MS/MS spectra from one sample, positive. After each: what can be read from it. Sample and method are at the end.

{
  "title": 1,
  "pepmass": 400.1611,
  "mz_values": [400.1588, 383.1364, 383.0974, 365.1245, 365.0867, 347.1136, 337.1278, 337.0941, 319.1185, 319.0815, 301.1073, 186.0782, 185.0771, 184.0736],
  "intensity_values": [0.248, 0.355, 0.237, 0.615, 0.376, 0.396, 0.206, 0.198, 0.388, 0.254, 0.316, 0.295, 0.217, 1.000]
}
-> Mass differences fit H2O + NH3 to 365.1245. Candidate ion formulas, none certain: C18H26NO9+ (63% of fragment height). Elutes at 2.7 min.

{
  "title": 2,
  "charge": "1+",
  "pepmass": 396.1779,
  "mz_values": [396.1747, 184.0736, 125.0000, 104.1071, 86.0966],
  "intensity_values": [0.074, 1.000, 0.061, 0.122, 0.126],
  "assignment": ["C16H31NO8P+ precursor", "C5H15NO4P+", "C2H6O4P+", "C5H14NO+", "C5H12N+"]
}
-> Tentatively the lipid LPC 8:2;O (C16H30NO8P, [M+H]+). Estimated probability 0.78. Elutes at 2.7 min.

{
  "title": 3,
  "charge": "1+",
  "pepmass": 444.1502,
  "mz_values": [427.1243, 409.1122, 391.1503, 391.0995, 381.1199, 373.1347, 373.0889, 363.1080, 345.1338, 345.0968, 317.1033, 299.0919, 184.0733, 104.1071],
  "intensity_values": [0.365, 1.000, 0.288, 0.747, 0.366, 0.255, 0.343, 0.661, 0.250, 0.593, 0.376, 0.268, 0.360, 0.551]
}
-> Mass differences fit NH3 to 427.1243, H2O + NH3 to 409.1122. By mass alone: 104.1071 C5H14NO+. Commonly read as 104.1071 (choline), though other structures fit. Elutes at 2.6 min.

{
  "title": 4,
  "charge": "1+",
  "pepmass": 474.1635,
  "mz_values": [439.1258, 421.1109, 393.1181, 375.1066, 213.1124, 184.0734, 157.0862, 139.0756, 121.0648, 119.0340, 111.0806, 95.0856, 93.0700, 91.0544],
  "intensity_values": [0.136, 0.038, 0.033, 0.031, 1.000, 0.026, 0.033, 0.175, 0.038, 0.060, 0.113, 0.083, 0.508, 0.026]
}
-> Mass differences fit H2O + NH3 to 439.1258. By mass alone: 139.0756 C8H11O2+, 119.0340 C4H7O4+, 111.0806 C7H11O+, 95.0856 C7H11+, 93.0700 C7H9+. Elutes at 2.8 min.

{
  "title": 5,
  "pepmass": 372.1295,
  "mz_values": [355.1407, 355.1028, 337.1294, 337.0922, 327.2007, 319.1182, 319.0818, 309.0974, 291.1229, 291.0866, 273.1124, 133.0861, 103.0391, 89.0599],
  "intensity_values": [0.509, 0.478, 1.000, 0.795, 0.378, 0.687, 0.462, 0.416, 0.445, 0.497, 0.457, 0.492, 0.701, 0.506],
  "assignment": ["", "C16H19O9+", "", "C16H17O8+", "", "", "C16H15O7+", "C15H17O7+", "", "C15H15O6+", "", "C6H13O3+", "C4H7O3+", "C4H9O2+"]
}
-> Ion formula C16H22NO9+; adduct and structure open. Estimated probability 1.00. Elutes at 3.1 min.

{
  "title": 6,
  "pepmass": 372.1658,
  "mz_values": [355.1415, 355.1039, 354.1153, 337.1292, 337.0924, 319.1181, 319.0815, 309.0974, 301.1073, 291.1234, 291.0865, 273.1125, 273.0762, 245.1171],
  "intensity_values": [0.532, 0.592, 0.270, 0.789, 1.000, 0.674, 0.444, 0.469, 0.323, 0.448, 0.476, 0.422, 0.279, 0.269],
  "assignment": ["", "", "", "C17H21O7+", "", "C17H19O6+", "", "C15H17O7+", "C17H17O5+", "C16H19O5+", "C15H15O6+", "C16H17O4+", "C15H13O5+", "C15H17O3+"]
}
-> C17H26NO8+; most likely C17H22O8 as [M+NH4]+. No structure assigned. Estimated probability 0.98. Elutes at 2.8 min.

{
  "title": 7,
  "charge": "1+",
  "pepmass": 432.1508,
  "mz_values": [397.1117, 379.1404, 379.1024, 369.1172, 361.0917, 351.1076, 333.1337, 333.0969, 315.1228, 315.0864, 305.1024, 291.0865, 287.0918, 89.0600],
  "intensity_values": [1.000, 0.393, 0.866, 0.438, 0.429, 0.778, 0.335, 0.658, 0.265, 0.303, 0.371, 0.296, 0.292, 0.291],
  "assignment": ["", "", "C18H19O9+", "", "C18H17O8+", "C17H19O8+", "", "C17H17O7+", "", "C17H15O6+", "C16H17O6+", "C15H15O6+", "C16H15O5+", "C4H9O2+"]
}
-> C18H26NO11+; most likely C18H22O11 as [M+NH4]+. No structure assigned. Estimated probability 0.90. Elutes at 2.8 min.

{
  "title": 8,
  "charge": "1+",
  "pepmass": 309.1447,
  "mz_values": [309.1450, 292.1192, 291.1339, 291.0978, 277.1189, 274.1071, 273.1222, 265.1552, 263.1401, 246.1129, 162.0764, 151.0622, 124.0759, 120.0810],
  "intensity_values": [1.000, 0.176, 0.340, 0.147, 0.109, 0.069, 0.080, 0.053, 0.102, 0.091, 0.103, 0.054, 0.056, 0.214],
  "assignment": ["C15H21N2O5+ precursor", "C15H18NO5+", "C15H19N2O4+", "", "C14H17N2O4+", "C15H16NO4+", "", "C14H21N2O3+", "C14H19N2O3+", "C14H16NO3+", "C6H12NO4+", "C8H9NO2+•", "C7H10NO+", "C8H10N+"]
}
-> C15H21N2O5+; most likely C15H20N2O5 as [M+H]+. No structure assigned. Estimated probability 0.82. Elutes at 2.7 min.

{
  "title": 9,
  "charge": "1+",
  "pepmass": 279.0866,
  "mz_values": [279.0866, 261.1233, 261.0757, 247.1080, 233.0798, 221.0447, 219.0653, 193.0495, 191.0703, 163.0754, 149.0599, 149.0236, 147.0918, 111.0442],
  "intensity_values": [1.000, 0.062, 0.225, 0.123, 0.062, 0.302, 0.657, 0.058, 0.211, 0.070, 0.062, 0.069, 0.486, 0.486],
  "assignment": ["C14H15O6+ precursor", "", "C14H13O5+", "", "", "C11H9O5+", "C12H11O4+", "C10H9O4+", "C11H11O3+", "C10H11O2+", "C9H9O2+", "C8H5O3+", "", "C6H7O2+"]
}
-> Tentative composition C14H15O6+. Estimated probability 0.75. Elutes at 3.0 min.

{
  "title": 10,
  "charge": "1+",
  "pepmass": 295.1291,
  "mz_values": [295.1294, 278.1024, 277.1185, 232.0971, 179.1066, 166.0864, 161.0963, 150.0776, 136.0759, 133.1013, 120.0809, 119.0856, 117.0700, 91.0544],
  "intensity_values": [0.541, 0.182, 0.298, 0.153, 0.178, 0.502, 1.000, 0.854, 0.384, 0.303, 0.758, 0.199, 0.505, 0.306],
  "assignment": ["C14H19N2O5+ precursor", "C14H16NO5+", "C14H17N2O4+", "C13H14NO3+", "C11H15O2+", "C9H12NO2+", "C11H13O+", "", "C8H10NO+", "C10H13+", "C8H10N+ phenylalanine immonium", "C9H11+", "C9H9+", "C7H7+ benzyl/tropylium"]
}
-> [M+H]+ of C14H18N2O5, probably Glutamylphenylalanine, NC(CCC(=O)NC(Cc1ccccc1)C(=O)O)C(=O)O. Estimated probability 0.73. Elutes at 2.9 min.
Ranked candidates for C14H18N2O5 [M+H]+: Glutamylphenylalanine, NC(CCC(=O)NC(Cc1ccccc1)C(=O)O)C(=O)O 73% | none of these 27%

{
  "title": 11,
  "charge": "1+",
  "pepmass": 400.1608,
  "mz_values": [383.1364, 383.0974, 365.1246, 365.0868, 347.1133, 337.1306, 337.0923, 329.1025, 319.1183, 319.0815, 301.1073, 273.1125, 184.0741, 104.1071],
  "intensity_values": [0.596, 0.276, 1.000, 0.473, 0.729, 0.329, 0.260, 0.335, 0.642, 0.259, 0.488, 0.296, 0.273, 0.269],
  "assignment": ["", "", "", "", "C18H19O7+", "", "C16H17O8+", "C18H17O6+", "C17H19O6+", "C16H15O7+", "C17H17O5+", "C16H17O4+", "C9H12O4+•", ""]
}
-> Ion formula C18H26NO9+; adduct and structure open. Estimated probability 1.00. Elutes at 2.9 min.

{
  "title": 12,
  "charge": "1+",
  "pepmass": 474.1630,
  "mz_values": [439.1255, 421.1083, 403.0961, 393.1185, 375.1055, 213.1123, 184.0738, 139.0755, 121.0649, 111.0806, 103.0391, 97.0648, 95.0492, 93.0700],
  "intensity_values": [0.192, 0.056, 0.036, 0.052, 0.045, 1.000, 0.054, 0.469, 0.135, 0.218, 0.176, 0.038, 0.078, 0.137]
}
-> Mass differences fit H2O + NH3 to 439.1255. By mass alone: 139.0755 C8H11O2+, 121.0649 C8H9O+, 111.0806 C7H11O+, 103.0391 C4H7O3+, 95.0492 C6H7O+, 93.0700 C7H9+. Elutes at 2.9 min.

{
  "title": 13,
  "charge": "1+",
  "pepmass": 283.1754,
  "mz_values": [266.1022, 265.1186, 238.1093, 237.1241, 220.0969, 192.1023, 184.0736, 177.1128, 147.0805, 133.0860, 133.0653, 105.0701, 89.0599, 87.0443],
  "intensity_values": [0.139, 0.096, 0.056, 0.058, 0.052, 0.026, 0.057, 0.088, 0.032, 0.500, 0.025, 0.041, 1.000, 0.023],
  "assignment": ["", "", "", "", "", "", "", "C8H17O4+", "", "C6H13O3+", "", "C8H9+", "C4H9O2+", ""]
}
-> [M+H]+ of C12H26O7, probably Hexaethylene glycol, OCCOCCOCCOCCOCCOCCO. Class: Organooxygen compounds. Estimated probability 0.82. Elutes at 2.6 min.
Ranked candidates for C12H26O7 [M+H]+: Hexaethylene glycol, OCCOCCOCCOCCOCCOCCO 82% | none of these 18%

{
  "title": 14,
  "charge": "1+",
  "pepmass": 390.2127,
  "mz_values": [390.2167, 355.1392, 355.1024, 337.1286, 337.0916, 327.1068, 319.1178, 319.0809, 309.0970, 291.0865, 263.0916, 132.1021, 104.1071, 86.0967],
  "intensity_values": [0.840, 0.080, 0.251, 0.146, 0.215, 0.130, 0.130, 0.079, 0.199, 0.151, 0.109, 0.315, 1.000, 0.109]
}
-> By mass alone: 132.1021 C6H14NO2+, 104.1071 C5H14NO+, 86.0967 C5H12N+. Commonly read as 104.1071 (choline), though other structures fit. Candidate ion formulas, none certain: C18H32NO8+ (36% of fragment height). Elutes at 3.0 min.

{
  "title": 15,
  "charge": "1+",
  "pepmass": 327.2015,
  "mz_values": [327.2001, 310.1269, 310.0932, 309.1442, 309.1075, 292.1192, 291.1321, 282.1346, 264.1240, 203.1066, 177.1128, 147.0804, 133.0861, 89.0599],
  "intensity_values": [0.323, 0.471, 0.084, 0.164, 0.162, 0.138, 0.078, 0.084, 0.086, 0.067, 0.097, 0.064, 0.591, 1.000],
  "assignment": ["C14H31O8+ precursor", "", "", "", "", "", "", "", "", "", "C8H17O4+", "C10H11O+", "C6H13O3+", "C4H9O2+"]
}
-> [M+H]+ of C14H30O8; a weak lead is heptaethylene glycol, OCCOCCOCCOCCOCCOCCOCCO or something close to it. Estimated probability 0.66. Elutes at 3.0 min.
Ranked candidates for C14H30O8 [M+H]+: heptaethylene glycol, OCCOCCOCCOCCOCCOCCOCCO 13% | none of these 87%

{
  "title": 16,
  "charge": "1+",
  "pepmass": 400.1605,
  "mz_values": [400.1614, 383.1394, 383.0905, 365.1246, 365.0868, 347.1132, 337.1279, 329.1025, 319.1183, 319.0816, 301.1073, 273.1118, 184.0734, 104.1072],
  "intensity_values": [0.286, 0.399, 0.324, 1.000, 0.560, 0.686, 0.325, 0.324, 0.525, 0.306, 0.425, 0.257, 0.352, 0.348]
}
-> Mass differences fit H2O + NH3 to 365.1246. By mass alone: 104.1072 C5H14NO+. Commonly read as 104.1072 (choline), though other structures fit. Elutes at 2.8 min.

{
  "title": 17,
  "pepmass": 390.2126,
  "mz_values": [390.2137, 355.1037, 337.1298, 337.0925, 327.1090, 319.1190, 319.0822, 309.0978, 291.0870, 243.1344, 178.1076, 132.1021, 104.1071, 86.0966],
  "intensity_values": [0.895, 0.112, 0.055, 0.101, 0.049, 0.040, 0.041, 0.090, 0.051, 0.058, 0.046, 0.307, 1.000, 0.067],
  "assignment": ["C18H32NO8+ precursor", "", "", "", "", "", "", "", "", "", "C7H16NO4+", "", "", ""]
}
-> Tentative composition C18H32NO8+. This spectrum alone may not be enough to confirm it. Estimated probability 0.65. Elutes at 2.6 min.

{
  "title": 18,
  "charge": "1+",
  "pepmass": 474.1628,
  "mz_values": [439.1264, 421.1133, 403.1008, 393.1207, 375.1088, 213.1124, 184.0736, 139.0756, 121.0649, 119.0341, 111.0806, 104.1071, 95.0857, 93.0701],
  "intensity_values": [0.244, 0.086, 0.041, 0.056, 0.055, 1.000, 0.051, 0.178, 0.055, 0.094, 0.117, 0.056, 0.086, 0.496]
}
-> Mass differences fit H2O + NH3 to 439.1264. By mass alone: 139.0756 C8H11O2+, 121.0649 C8H9O+, 119.0341 C4H7O4+, 111.0806 C7H11O+, 104.1071 C5H14NO+, 95.0857 C7H11+, 93.0701 C7H9+. Elutes at 2.6 min.

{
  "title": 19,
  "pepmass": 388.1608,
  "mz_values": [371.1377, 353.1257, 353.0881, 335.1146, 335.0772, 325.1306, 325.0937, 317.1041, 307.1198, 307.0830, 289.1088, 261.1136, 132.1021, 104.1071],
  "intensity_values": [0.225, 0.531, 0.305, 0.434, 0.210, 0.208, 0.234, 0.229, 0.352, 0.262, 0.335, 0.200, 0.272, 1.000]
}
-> Ion formula C17H26NO9+; adduct and structure open. Elutes at 2.9 min.

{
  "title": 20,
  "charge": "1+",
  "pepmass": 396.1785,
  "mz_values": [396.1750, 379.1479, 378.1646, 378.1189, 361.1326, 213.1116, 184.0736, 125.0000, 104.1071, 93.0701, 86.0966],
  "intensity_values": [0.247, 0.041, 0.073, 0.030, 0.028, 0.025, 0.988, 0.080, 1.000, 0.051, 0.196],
  "assignment": ["C16H31NO8P+ precursor", "", "", "", "", "", "C5H15NO4P+", "C2H6O4P+", "C5H14NO+", "C7H9+", "C5H12N+"]
}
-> Tentatively the lipid LPC 8:2;O (C16H30NO8P, [M+H]+). Estimated probability 0.77. Elutes at 2.9 min.

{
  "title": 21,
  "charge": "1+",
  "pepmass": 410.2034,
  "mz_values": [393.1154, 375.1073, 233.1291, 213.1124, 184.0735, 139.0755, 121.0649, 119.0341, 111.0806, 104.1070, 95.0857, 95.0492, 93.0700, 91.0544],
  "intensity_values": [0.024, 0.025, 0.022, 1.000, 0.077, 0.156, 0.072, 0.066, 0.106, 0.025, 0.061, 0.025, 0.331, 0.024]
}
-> By mass alone: 139.0755 C8H11O2+, 121.0649 C8H9O+, 119.0341 C4H7O4+, 111.0806 C7H11O+, 95.0857 C7H11+, 93.0700 C7H9+. Candidate ion formulas, none certain: C17H32NO10+ (83% of fragment height). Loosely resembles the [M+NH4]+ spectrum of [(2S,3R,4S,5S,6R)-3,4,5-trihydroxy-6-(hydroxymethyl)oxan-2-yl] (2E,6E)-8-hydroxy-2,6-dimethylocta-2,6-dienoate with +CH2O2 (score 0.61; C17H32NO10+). Elutes at 3.1 min.

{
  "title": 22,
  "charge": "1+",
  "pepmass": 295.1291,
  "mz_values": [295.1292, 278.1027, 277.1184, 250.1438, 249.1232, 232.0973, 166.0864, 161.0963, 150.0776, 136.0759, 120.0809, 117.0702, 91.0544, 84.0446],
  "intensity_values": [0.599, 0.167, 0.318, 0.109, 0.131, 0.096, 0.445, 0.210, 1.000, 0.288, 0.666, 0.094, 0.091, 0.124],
  "assignment": ["C14H19N2O5+ precursor", "C14H16NO5+", "C14H17N2O4+", "", "C13H17N2O3+", "C13H14NO3+", "C9H12NO2+", "C11H13O+", "", "C8H10NO+", "C8H10N+ phenylalanine immonium", "C9H9+", "C7H7+ benzyl/tropylium", "C4H6NO+"]
}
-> [M+H]+ of C14H18N2O5, probably Glutamylphenylalanine, NC(CCC(=O)NC(Cc1ccccc1)C(=O)O)C(=O)O. Estimated probability 0.76. Elutes at 2.7 min.
Ranked candidates for C14H18N2O5 [M+H]+: Glutamylphenylalanine, NC(CCC(=O)NC(Cc1ccccc1)C(=O)O)C(=O)O 76% | none of these 24%

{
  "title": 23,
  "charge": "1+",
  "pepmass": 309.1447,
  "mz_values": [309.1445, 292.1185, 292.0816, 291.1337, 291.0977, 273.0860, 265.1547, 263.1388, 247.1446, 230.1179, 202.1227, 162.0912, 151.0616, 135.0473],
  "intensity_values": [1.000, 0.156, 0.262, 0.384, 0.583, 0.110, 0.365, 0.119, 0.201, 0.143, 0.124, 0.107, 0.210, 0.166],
  "assignment": ["C15H21N2O5+ precursor", "C15H18NO5+", "", "C15H19N2O4+", "", "", "C14H21N2O3+", "C14H19N2O3+", "C14H19N2O2+", "C14H16NO2+", "C13H16NO+", "C10H12NO+", "", ""]
}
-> Ion formula C15H21N2O5+; adduct and structure open. A better scan would help confirm this. Estimated probability 0.97. Elutes at 3.0 min.

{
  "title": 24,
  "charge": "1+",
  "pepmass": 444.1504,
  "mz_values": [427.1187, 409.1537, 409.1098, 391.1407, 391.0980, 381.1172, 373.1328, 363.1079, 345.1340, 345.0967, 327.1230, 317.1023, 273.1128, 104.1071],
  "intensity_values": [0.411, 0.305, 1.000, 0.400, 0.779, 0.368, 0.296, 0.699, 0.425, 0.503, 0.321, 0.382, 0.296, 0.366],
  "assignment": ["", "", "", "", "", "", "", "C18H19O8+", "", "C18H17O7+", "", "C17H17O6+", "C16H17O4+", ""]
}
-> Ion formula C19H26NO11+; adduct and structure open. Estimated probability 1.00. Elutes at 2.9 min.

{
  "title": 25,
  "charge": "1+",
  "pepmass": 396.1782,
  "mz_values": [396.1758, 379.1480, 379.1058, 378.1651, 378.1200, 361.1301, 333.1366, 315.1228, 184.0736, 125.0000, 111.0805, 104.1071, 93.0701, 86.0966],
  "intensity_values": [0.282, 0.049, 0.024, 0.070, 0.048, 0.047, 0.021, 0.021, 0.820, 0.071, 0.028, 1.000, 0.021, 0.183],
  "assignment": ["C16H31NO8P+ precursor", "", "", "", "", "", "", "", "C5H15NO4P+", "C2H6O4P+", "", "C5H14NO+", "", "C5H12N+"]
}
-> Tentatively the lipid LPC 8:2;O (C16H30NO8P, [M+H]+). Estimated probability 0.76. Elutes at 3.0 min.

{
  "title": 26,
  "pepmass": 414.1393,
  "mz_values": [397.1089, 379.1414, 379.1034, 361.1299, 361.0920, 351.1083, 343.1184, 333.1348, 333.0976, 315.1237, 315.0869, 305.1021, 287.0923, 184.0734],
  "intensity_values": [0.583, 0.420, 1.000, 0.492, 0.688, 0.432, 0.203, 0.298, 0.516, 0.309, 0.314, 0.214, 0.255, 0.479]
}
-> Mass differences fit H2O + NH3 to 379.1034. Elutes at 2.7 min.

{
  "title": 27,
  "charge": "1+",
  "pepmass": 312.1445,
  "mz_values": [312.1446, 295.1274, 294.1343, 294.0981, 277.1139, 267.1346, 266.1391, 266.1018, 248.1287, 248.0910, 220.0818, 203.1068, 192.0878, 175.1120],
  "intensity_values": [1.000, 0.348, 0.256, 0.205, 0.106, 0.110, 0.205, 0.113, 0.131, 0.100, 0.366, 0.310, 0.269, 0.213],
  "assignment": ["C15H22NO6+ precursor", "", "C15H20NO5+", "", "", "", "C14H20NO4+", "C13H16NO5+", "C14H18NO3+", "", "C8H14NO6+", "C13H15O2+", "C7H14NO5+", "C12H15O+"]
}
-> C15H22NO6+; most likely C15H21NO6 as [M+H]+. No structure assigned. Estimated probability 0.86. Elutes at 2.6 min.
Ranked candidates for C15H21NO6 [M+H]+: Domoic acid, CC(=CC=CC(C)C(=O)O)C1CNC(C(=O)O)C1CC(=O)O 25% | none of these 75%

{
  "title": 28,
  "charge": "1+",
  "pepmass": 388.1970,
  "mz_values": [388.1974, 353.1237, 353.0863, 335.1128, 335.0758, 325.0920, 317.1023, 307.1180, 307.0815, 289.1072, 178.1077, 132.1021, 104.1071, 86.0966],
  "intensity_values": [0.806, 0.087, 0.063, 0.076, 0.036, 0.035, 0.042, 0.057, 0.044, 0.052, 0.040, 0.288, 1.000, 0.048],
  "assignment": ["C18H30NO8+ precursor", "", "", "", "", "", "", "C16H19O6+", "", "C16H17O5+", "", "", "", ""]
}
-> Tentative composition C18H30NO8+. This spectrum alone may not be enough to confirm it. Estimated probability 0.69. Elutes at 2.9 min.

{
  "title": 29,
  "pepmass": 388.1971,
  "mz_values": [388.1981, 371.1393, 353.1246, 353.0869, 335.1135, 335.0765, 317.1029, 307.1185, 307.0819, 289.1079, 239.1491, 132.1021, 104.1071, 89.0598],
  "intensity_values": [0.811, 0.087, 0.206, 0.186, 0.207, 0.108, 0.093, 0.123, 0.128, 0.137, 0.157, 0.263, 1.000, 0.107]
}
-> By mass alone: 132.1021 C6H14NO2+, 104.1071 C5H14NO+, 89.0598 C4H9O2+. Commonly read as 104.1071 (choline), though other structures fit. Candidate ion formulas, none certain: C18H30NO8+ (54% of fragment height). Elutes at 2.7 min.

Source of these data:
Source given for the study: Ocean Environmental Samples
Mass spectrometer: Q Exactive
Sample metadata: method: Q Exactive
Data set: 220420 EcoHABMBARI0421 EnvMetabOrbi
Accession: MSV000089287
